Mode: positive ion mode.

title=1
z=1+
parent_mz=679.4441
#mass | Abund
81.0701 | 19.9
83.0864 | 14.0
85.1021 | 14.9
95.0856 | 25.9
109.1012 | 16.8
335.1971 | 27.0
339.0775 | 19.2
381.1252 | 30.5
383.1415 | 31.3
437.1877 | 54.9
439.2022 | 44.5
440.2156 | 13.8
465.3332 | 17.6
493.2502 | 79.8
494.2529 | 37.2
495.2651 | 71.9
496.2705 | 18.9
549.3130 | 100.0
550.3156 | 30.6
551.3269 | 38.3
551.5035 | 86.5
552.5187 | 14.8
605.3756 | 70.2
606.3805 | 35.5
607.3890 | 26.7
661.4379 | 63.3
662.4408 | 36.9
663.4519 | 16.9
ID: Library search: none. No confident formula. Small ions: 109.1012 C8H13+, 95.0856 C7H11+, 85.1021 C6H13+, 83.0864 C6H11+, 81.0701 C6H9+. Elutes at 391 s.

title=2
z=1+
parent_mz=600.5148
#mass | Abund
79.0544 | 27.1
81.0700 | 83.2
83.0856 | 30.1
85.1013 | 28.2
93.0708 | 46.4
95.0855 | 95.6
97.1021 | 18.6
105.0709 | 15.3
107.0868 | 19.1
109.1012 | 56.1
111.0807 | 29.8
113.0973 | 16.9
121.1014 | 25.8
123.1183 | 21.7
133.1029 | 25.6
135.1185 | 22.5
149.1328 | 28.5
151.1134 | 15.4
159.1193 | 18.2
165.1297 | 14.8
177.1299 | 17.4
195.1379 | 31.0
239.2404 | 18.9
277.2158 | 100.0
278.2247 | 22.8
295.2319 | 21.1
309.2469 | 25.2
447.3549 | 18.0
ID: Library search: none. No confident formula. Small ions: 109.1012 C8H13+, 95.0855 C7H11+, 93.0708 C7H9+, 83.0856 C6H11+, 81.0700 C6H9+. Elutes at 391 s.

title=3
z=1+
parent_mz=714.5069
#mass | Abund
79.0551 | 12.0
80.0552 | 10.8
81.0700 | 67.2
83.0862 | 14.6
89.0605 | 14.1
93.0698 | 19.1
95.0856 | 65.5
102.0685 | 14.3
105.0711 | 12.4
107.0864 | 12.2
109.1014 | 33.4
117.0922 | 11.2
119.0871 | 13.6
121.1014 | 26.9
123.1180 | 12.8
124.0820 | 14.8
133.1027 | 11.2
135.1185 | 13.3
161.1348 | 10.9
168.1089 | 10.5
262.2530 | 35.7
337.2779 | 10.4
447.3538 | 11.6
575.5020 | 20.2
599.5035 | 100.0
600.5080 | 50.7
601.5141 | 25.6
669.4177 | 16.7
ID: Ion formula probably C39H73NO8P+. Confidence 0.83. Elutes at 392 s.

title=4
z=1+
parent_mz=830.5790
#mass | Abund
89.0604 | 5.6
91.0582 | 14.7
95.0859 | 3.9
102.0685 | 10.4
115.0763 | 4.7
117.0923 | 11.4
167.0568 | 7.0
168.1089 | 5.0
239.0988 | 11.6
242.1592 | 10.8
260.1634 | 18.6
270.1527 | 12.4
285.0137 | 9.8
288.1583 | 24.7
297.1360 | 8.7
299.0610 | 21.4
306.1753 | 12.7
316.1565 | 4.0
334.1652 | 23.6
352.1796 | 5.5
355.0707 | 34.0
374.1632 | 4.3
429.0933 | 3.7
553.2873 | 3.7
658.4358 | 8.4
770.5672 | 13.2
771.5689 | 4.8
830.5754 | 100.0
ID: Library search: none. No confident formula. Small ions: 115.0763 C6H11O2+, 95.0859 C7H11+, 89.0604 C4H9O2+. Elutes at 392 s.

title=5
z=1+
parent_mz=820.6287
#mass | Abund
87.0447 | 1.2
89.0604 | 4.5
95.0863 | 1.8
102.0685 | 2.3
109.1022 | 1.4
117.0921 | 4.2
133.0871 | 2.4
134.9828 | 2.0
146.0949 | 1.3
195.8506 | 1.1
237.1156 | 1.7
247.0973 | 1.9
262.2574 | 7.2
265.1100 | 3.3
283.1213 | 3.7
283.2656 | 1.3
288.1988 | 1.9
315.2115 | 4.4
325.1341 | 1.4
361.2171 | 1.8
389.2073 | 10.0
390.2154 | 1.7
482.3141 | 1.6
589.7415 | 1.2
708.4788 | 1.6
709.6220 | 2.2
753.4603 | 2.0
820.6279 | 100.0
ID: Likely the lipid HexCer 40:2;O3 (C46H87NO9, [M+Na]+). This ion alone may not settle the call. Confidence 0.85. Elutes at 392 s.

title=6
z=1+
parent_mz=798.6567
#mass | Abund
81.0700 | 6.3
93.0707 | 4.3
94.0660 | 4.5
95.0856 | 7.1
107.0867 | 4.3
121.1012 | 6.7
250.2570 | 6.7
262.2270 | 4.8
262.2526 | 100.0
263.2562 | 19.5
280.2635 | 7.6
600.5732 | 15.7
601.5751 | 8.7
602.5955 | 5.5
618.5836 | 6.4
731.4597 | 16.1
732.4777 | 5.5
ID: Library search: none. No confident formula. Small ions: 121.1012 C9H13+, 95.0856 C7H11+, 81.0700 C6H9+. Elutes at 392 s.

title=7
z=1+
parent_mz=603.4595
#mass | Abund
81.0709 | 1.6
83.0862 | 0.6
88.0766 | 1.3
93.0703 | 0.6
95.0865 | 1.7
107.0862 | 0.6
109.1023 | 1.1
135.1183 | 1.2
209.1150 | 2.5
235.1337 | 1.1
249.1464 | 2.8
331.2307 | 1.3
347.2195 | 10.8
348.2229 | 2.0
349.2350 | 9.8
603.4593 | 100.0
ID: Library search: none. No confident formula. Small ions: 107.0862 C8H11+, 93.0703 C7H9+, 88.0766 C4H10NO+, 83.0862 C6H11+. Elutes at 393 s.

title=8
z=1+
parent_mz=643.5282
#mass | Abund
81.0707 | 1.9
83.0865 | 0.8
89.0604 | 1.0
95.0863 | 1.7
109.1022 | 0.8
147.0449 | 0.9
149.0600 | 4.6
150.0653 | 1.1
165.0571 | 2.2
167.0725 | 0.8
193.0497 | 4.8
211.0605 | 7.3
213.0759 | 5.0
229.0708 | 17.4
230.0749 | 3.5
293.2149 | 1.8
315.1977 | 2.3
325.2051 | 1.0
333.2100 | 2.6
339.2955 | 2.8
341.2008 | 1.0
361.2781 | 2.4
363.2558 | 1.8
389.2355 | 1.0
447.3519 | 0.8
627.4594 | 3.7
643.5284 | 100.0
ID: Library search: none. No confident formula. Small ions: 95.0863 C7H11+, 89.0604 C4H9O2+, 81.0707 C6H9+. Elutes at 394 s.

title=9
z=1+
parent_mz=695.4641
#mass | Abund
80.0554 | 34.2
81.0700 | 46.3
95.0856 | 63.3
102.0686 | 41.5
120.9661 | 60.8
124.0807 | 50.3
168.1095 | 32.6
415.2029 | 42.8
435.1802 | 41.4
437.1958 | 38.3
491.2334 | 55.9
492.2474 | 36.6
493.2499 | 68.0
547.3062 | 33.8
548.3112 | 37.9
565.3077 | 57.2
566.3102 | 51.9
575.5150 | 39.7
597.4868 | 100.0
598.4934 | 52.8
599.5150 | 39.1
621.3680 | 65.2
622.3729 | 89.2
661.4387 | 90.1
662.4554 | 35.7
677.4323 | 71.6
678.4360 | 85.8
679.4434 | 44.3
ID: Ion formula probably C37H69NaO8P+. This scan alone may not settle the call. Some main peaks are unassigned, so the spectrum may be mixed. Elutes at 395 s.

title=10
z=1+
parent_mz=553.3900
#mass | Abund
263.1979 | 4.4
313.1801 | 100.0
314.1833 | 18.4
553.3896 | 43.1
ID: Ion C30H58NaO5S+, likely [M+Na]+ of C30H58O5S; structure open. Confidence 0.71. Elutes at 396 s.
Candidates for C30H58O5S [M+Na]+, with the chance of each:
- Didodecyl 3,3'-sulphinylbispropionate, CCCCCCCCCCCCOC(=O)CC[S+]([O-])CCC(=O)OCCCCCCCCCCCC, p=37%
- other, p=63%

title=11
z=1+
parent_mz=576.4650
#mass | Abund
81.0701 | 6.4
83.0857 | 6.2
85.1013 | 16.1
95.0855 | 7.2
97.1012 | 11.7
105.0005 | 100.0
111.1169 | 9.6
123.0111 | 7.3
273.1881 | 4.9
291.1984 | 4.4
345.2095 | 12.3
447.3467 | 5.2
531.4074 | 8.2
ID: Ion C32H66NO5S+, likely [M+NH4]+ of C32H62O5S; structure open. Likely class: Carboxylic acids and derivatives. Confidence 0.81. Elutes at 396 s.
Candidates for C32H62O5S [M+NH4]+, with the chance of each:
- CCCCCCCCCCCCCCOC(=O)CCS(=O)CCC(=O)OCCCCCCCCCCCC (in silico), p=19%
- other, p=81%

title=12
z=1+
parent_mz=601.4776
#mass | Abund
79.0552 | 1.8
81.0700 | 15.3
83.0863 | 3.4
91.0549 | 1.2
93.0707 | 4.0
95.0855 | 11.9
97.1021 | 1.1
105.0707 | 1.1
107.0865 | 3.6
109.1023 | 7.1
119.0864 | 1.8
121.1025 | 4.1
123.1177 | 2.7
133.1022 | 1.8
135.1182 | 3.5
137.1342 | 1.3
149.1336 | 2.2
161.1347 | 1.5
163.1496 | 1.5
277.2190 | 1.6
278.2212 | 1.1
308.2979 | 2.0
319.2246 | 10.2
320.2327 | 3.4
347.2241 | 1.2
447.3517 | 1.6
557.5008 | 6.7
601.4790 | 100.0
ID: Ion formula probably C36H66NaO5+. Elutes at 397 s.

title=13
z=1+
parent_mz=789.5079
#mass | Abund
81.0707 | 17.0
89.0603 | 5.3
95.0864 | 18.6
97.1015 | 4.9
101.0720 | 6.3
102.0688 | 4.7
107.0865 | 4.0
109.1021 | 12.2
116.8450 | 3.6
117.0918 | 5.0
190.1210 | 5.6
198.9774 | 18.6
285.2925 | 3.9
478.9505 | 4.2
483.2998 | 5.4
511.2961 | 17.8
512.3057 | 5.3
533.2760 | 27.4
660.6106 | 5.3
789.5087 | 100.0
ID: Ion formula probably C43H74NaO11+. Elutes at 398 s.

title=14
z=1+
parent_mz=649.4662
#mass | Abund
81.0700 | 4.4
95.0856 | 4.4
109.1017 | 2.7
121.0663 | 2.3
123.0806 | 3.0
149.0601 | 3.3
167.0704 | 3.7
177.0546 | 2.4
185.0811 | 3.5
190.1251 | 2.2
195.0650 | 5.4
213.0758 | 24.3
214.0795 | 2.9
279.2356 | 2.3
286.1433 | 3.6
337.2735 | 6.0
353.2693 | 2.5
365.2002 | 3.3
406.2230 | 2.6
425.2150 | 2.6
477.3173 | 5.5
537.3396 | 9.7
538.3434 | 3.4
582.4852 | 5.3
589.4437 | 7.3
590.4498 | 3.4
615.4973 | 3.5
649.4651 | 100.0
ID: Ion C36H66NaO8+, likely [M+Na]+ of C36H66O8; structure open. Likely class: Carboxylic acids and derivatives. This scan alone may not settle the call. Confidence 0.85. Elutes at 398 s.

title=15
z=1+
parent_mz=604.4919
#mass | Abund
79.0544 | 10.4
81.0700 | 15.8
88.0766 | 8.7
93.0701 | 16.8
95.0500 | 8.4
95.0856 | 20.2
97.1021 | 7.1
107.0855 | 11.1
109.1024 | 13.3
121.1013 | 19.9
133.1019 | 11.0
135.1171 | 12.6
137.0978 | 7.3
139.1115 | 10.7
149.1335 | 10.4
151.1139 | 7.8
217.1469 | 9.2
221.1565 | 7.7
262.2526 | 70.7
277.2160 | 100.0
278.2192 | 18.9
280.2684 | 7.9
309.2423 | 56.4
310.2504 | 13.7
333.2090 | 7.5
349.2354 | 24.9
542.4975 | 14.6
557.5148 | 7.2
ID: Ion formula probably C37H66NO5+. Confidence 0.71. Elutes at 398 s.

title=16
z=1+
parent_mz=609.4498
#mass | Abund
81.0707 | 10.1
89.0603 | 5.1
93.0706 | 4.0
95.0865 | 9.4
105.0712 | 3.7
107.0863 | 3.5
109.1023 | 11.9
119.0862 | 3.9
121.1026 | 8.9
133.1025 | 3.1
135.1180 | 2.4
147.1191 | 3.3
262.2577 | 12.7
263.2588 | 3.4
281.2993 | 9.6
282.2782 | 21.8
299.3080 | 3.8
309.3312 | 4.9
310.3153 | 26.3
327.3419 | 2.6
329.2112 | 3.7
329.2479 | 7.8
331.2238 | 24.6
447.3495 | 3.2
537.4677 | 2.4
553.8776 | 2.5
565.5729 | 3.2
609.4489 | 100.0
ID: Ion formula probably C37H62NaO5+. Elutes at 399 s.

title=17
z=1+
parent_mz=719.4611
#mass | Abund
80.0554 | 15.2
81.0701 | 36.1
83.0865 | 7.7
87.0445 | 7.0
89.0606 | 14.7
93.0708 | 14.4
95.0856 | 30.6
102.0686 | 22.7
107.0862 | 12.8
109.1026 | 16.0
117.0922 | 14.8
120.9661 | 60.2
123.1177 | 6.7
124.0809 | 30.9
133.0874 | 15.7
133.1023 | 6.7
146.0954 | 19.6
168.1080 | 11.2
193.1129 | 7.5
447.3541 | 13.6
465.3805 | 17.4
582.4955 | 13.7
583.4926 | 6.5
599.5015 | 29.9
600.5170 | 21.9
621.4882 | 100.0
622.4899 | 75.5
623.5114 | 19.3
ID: Likely the lipid PA 36:4 (C39H69O8P, [M+Na]+). This ion alone may not settle the call. Confidence 0.77. Elutes at 399 s.

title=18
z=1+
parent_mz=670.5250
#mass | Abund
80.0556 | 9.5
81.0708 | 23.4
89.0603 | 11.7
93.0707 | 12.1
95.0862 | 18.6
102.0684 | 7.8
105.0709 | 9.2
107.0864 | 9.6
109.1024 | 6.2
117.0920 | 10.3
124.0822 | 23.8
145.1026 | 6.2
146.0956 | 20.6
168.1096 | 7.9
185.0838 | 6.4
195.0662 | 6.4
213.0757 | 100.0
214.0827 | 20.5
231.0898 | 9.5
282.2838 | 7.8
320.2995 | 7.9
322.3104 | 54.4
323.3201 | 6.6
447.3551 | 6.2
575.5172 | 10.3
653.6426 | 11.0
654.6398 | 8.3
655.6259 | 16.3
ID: Ion formula probably C38H72NO8+. Confidence 0.53. Elutes at 400 s.

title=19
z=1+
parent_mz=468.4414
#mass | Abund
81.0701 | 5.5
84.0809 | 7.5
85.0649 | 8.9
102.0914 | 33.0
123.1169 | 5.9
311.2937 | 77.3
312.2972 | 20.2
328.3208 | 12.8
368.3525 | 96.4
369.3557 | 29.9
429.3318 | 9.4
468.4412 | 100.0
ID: Tentatively CCCCCCCCCCCCCCCCCC(=O)OCCN1C(C)(C)CC(O)CC1(C)C or a related isomer (C29H57NO3, [M+H]+). Likely class: Fatty Acyls. Confidence 0.62. Elutes at 400 s.
Candidates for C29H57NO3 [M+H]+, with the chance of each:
- CCCCCCCCCCCCCCCCCC(=O)OCCN1C(C)(C)CC(O)CC1(C)C, p=62%
- other, p=38%

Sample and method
Sample origin: Zea mays with Bacillus subtilis
Mass spectrometer: Q-Exactive
Preparation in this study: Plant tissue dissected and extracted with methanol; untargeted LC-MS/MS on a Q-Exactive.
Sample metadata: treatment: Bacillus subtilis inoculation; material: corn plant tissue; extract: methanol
Project: Corn-Bacillus Interaction V
Accession: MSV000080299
